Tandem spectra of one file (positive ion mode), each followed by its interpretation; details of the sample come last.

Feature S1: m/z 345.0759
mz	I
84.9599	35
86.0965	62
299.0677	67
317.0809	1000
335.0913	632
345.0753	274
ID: Mass differences fit CO to 317.0809. Ion formula probably C21H13O5+. Estimated probability 0.72. RT 1.5 min.

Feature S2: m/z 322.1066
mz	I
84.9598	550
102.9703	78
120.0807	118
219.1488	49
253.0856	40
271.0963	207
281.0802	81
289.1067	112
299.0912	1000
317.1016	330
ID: Probably not a sample metabolite as such: calcium adduct ion, CaC13H20N3O4+. Estimated probability 0.53. RT 1.5 min.

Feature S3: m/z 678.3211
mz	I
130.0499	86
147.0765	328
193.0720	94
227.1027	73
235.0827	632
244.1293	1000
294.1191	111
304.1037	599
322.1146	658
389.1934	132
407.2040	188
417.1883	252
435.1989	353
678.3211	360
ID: Ion formula probably C29H44N9O10+. Class: Polypeptides. Estimated probability 0.85. RT 1.5 min.

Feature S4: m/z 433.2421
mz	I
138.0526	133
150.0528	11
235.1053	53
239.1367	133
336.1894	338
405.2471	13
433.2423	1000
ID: [M+Na]+ of C20H34N4O5; a weak lead is CC(C)C(N)C(=O)NC(C(=O)N1CCCC1C(=O)N1CCCC1C(=O)O)C(C)C or something close to it. Class: Polypeptides. Estimated probability 0.67. RT 1.5 min.
Chance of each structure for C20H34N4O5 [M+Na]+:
- 0.67 CC(C)C(N)C(=O)NC(C(=O)N1CCCC1C(=O)N1CCCC1C(=O)O)C(C)C
- 0.33 something else

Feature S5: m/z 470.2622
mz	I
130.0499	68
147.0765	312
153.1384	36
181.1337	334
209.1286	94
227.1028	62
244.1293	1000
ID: Ion formula probably C21H36N5O7+. Another ion of the same compound would help confirm this. Estimated probability 0.64. RT 1.6 min.

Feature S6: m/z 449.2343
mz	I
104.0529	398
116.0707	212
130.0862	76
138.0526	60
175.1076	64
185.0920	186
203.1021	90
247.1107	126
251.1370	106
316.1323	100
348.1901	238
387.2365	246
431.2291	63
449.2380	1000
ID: Fragments with one fitting formula: 130.0862 C6H12NO2+, 116.0707 C5H10NO2+. RT 1.6 min.

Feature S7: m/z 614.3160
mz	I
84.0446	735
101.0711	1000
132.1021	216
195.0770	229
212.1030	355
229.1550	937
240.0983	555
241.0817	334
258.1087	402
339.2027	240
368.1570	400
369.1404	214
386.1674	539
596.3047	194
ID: Mass differences fit H2O to 596.3047. C26H44N7O10+; most likely C26H43N7O10 as [M+H]+. No structure assigned. Class: Polypeptides. This scan alone may not settle the call. Estimated probability 0.85. RT 1.6 min.

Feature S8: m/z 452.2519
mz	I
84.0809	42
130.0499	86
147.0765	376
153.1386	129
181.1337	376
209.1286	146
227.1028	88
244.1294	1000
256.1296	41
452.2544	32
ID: C21H34N5O6+; most likely C21H33N5O6 as [M+H]+. No structure assigned. Estimated probability 0.86. RT 1.6 min.

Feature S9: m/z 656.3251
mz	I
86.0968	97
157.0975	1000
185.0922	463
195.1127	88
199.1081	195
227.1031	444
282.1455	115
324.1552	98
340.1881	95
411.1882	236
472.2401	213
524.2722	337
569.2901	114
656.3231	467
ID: Main product ions: 185.0922 C8H13N2O3+, 157.0975 C7H13N2O2+. [M+H]+ of C28H45N7O11; a weak lead is CCC(C)C(NC(=O)C(CCC(=O)O)NC(=O)C1CCCN1C(=O)C1CCCN1C(=O)C(N)CO)C(=O)NC(CC(N)=O)C(=O)O or something close to it. Class: Polypeptides. Estimated probability 0.51. RT 1.6 min.
Chance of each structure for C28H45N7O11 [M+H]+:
- 0.28 CCC(C)C(NC(=O)C(CCC(=O)O)NC(=O)C1CCCN1C(=O)C1CCCN1C(=O)C(N)CO)C(=O)NC(CC(N)=O)C(=O)O
- 0.72 something else

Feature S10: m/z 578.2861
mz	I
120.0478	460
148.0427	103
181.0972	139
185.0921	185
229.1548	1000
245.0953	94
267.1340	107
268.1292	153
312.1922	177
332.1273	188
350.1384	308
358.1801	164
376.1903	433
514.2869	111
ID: Fragments: 376.1903 C16H30N3O5S+, 229.1548 C11H21N2O3+, 120.0478 C4H10NOS+. C24H44N5O9S+; most likely C24H43N5O9S as [M+H]+. No structure assigned. Estimated probability 0.85. RT 1.7 min.

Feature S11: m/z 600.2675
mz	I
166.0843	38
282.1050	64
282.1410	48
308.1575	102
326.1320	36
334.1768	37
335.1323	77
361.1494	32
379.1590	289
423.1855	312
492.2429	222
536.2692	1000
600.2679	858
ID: C24H43N5NaO9S+; most likely C24H43N5O9S as [M+Na]+. No structure assigned. Another ion of the same compound would help confirm this. Estimated probability 0.81. RT 1.7 min.

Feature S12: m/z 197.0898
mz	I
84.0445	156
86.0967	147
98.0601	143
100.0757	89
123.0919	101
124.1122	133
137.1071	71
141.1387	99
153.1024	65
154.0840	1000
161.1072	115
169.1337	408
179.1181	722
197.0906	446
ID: Mass differences fit HNCO to 154.0840. C7H14N2NaO3+; most likely C7H14N2O3 as [M+Na]+. No structure assigned. Class: Carboxylic acids and derivatives. This scan alone may not settle the call. Estimated probability 0.89. RT 1.8 min.
Chance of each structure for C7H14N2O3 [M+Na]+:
- 0.17 CC(C)CC(NC(N)=O)C(=O)O
- 0.15 2-(carbamoylamino)-3-methylpentanoic acid, CCC(C)C(NC(N)=O)C(=O)O
- 0.68 something else

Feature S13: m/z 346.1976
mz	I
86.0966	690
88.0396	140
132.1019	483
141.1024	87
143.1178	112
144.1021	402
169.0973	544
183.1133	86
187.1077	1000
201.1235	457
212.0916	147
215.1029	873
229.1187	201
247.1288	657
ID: Mass differences fit C8H13NO5 to 143.1178. Ion formula probably C15H28N3O6+. Estimated probability 0.79. RT 1.9 min.
Chance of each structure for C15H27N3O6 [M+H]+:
- 0.04 Leu-Asp-Val, CC(C)CC(N)C(=O)NC(CC(=O)O)C(=O)NC(C(=O)O)C(C)C
- 0.04 Ile-Asp-Val, CCC(C)C(N)C(=O)NC(CC(=O)O)C(=O)NC(C(=O)O)C(C)C
- 0.04 Val-Asp-Ile, CCC(C)C(NC(=O)C(CC(=O)O)NC(=O)C(N)C(C)C)C(=O)O
- 0.03 Val-Asp-Leu, CC(C)CC(NC(=O)C(CC(=O)O)NC(=O)C(N)C(C)C)C(=O)O
- 0.85 something else

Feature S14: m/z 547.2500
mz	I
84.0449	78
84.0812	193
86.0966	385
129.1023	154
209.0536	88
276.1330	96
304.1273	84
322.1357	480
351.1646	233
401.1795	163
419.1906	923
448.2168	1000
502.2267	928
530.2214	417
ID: Fragments with one fitting formula: 129.1023 C6H13N2O+, 86.0966 C5H12N+, 84.0812 C5H10N+. Ranked ion formulas (unconfirmed): C24H39N2O12+ (100% of fragment height). RT 2.0 min.

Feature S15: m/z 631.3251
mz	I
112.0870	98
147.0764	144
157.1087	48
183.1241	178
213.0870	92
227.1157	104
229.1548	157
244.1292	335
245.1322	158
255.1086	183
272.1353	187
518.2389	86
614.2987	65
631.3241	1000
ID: Mass differences fit NH3 to 614.2987. C26H47N8O8S+; most likely C26H46N8O8S as [M+H]+. No structure assigned. This scan alone may not settle the call. Estimated probability 0.83. RT 2.0 min.

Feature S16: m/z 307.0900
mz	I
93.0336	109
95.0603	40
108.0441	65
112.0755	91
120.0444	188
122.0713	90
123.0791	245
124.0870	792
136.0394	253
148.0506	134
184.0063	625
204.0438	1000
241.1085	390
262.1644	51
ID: Fragments with one fitting formula: 124.0870 C6H10N3+, 122.0713 C6H8N3+, 93.0336 C6H5O+. RT 2.0 min.

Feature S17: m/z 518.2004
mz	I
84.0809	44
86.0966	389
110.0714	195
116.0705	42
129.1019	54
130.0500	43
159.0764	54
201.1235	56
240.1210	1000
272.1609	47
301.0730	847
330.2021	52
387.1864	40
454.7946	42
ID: Fragments with one fitting formula: 159.0764 C6H11N2O3+, 110.0714 C5H8N3+, 86.0966 C5H12N+. RT 2.0 min.

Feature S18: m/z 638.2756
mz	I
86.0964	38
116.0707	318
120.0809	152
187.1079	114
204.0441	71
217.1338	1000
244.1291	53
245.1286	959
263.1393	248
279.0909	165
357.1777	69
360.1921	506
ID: Fragments with one fitting formula: 120.0809 C8H10N+, 116.0707 C5H10NO2+. Ranked ion formulas (unconfirmed): C26H44N3O15+ (98% of fragment height). RT 2.0 min.

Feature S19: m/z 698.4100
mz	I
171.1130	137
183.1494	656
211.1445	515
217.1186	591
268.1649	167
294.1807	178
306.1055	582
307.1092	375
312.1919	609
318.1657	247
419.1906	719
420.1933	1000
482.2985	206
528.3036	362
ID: C32H56N7O10+; most likely C32H55N7O10 as [M+H]+. No structure assigned. This scan alone may not settle the call. Estimated probability 0.87. RT 2.0 min.

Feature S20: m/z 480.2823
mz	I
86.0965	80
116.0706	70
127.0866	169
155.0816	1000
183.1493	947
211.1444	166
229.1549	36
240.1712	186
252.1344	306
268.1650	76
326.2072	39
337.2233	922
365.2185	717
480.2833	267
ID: Assigned ions: 183.1493 C10H19N2O+, 155.0816 C7H11N2O2+. [M+H]+ of C23H37N5O6; a weak lead is CCC(C)C(NC(=O)C1CCCN1C(=O)CNC(=O)C1CCCN1)C(=O)N1CCCC1C(=O)O or something close to it. Class: Polypeptides. Estimated probability 0.57. RT 2.2 min.
Chance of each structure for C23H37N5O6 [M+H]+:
- 0.57 CCC(C)C(NC(=O)C1CCCN1C(=O)CNC(=O)C1CCCN1)C(=O)N1CCCC1C(=O)O
- 0.03 CC(C)CC(NC(=O)C1CCCN1C(=O)CNC(=O)C1CCCN1)C(=O)N1CCCC1C(=O)O (in silico)
- 0.40 something else

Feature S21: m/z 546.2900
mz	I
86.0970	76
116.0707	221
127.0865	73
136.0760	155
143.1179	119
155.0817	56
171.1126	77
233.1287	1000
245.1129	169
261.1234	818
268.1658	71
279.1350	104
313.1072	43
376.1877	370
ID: [M+H]+ of C27H39N5O7; a weak lead is CC(N)C(=O)NC(C(=O)N1CCCC1C(=O)NC(Cc1ccc(O)cc1)C(=O)N1CCCC1C(=O)O)C(C)C or something close to it. Class: Polypeptides. Estimated probability 0.61. RT 2.2 min.
Chance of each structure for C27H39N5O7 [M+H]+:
- 0.61 CC(N)C(=O)NC(C(=O)N1CCCC1C(=O)NC(Cc1ccc(O)cc1)C(=O)N1CCCC1C(=O)O)C(C)C
- 0.39 something else

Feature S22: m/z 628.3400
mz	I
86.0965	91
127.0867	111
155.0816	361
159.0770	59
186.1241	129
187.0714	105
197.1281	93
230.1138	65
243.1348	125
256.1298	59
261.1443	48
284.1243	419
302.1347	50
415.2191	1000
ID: Fragments with one fitting formula: 155.0816 C7H11N2O2+, 127.0867 C6H11N2O+, 86.0965 C5H12N+. RT 2.2 min.

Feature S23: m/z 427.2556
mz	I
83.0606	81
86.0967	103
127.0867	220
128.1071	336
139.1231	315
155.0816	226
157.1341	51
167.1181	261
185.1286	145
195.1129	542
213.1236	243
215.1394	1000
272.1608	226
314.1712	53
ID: Fragments: 215.1394 C10H19N2O3+, 195.1129 C10H15N2O2+, 139.1231 C8H15N2+, 128.1071 C7H14NO+. C20H35N4O6+; most likely C20H34N4O6 as [M+H]+. No structure assigned. Estimated probability 0.82. RT 2.2 min.

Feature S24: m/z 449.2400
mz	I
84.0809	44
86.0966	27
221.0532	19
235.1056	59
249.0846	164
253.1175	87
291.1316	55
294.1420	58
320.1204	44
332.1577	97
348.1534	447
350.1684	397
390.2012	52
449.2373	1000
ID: Fragments with one fitting formula: 86.0966 C5H12N+, 84.0809 C5H10N+. RT 2.2 min.

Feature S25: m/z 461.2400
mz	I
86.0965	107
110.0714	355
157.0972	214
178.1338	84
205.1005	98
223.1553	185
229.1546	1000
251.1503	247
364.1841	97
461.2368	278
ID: Fragments with one fitting formula: 157.0972 C7H13N2O2+, 110.0714 C5H8N3+, 86.0965 C5H12N+. Ranked ion formulas (unconfirmed): C23H33N4O6+ (78% of fragment height). RT 2.3 min.

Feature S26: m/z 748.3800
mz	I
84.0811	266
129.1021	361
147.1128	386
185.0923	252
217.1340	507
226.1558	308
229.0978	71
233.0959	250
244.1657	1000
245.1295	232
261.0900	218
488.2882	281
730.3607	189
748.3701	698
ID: Fragments with one fitting formula: 147.1128 C6H15N2O2+, 84.0811 C5H10N+. RT 2.3 min.

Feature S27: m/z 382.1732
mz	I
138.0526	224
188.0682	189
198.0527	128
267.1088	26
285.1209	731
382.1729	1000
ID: Likely Pro-Phe-Pro, O=C(NC(Cc1ccccc1)C(=O)N1CCCC1C(=O)O)C1CCCN1 or a close isomer (C19H25N3O4, [M+Na]+). Class: Polypeptides. Estimated probability 0.72. RT 2.3 min.
Chance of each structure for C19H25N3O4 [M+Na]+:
- 0.72 Pro-Phe-Pro, O=C(NC(Cc1ccccc1)C(=O)N1CCCC1C(=O)O)C1CCCN1
- 0.06 Phe-Pro-Pro, NC(Cc1ccccc1)C(=O)N1CCCC1C(=O)N1CCCC1C(=O)O
- 0.22 something else

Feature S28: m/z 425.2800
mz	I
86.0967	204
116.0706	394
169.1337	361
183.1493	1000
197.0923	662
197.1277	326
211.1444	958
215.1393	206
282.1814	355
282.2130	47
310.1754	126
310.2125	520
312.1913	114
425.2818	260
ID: Fragments with one fitting formula: 169.1337 C9H17N2O+, 116.0706 C5H10NO2+, 86.0967 C5H12N+. Ranked ion formulas (unconfirmed): C26H37N2O3+ (69% of fragment height). RT 2.3 min.

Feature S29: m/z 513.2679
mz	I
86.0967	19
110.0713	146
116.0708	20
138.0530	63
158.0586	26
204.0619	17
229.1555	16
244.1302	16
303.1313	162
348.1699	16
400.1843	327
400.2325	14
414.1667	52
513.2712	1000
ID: C25H38N4NaO6+; most likely C25H38N4O6 as [M+Na]+. No structure assigned. This scan alone may not settle the call. Estimated probability 0.86. RT 2.4 min.
Chance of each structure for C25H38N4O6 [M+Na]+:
- 0.16 tyrosyl-l-valyl-l-prolyl-l-leucine, CC(C)CC(NC(=O)C1CCCN1C(=O)C(NC(=O)C(N)Cc1ccc(O)cc1)C(C)C)C(=O)O
- 0.84 something else

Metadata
Organism or sample type: Bacillus
Acquired on: Q Exactive
Study design: Bacillus strain 6639 was grown on solid medium at two temperatures, 30 C and 37 C, to compare its metabolite profiles. Uninoculated medium runs serve as controls.
Sample metadata: setting: 37 C incubation; medium: M solid medium; strain: 6639
Study: Bacillus 6639
Keywords: Bacillus 6639
Accession: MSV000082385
